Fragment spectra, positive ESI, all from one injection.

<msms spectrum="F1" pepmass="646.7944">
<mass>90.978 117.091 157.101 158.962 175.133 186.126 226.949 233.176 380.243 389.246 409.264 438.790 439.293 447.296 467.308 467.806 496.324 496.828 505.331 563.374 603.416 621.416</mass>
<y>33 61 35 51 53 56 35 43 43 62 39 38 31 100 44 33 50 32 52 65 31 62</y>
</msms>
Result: By mass alone: 157.101 C12H13+, 117.091 C6H13O2+. Eluted at 11.3 min.

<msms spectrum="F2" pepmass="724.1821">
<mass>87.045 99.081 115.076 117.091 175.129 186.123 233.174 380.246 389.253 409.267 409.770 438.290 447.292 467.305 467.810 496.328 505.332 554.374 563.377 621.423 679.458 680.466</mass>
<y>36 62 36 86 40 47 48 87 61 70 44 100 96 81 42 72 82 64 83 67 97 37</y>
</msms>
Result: By mass alone: 115.076 C6H11O2+, 99.081 C6H11O+. Eluted at 10.3 min.

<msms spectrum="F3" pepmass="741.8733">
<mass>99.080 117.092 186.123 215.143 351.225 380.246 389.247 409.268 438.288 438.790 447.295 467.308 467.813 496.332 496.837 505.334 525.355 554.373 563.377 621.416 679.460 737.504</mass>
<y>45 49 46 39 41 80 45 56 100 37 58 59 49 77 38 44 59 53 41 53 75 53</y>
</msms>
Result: By mass alone: 117.092 C6H13O2+, 99.080 C6H11O+. Eluted at 10.9 min.

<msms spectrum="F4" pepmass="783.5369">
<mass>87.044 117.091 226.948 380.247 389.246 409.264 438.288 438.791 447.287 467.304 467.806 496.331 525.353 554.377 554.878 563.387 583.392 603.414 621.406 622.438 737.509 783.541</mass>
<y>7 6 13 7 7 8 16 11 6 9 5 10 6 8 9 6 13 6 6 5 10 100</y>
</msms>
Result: By mass alone: 117.091 C6H13O2+, 87.044 C4H7O2+. Eluted at 12.1 min.

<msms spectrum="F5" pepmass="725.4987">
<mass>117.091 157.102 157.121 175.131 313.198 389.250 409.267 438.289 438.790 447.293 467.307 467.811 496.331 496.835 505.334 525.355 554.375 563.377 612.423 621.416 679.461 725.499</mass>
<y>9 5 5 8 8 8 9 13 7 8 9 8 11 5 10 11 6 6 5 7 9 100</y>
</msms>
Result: By mass alone: 157.102 C12H13+, 117.091 C6H13O2+. Eluted at 10.4 min.

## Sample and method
Organism: Mus musculus
Instrument: maXis
Study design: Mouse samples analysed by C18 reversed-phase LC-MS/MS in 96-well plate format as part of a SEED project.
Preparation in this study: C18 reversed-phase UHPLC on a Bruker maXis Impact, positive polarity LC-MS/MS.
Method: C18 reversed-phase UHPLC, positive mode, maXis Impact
Dataset: SEED - select analysis files
Tags: SEED
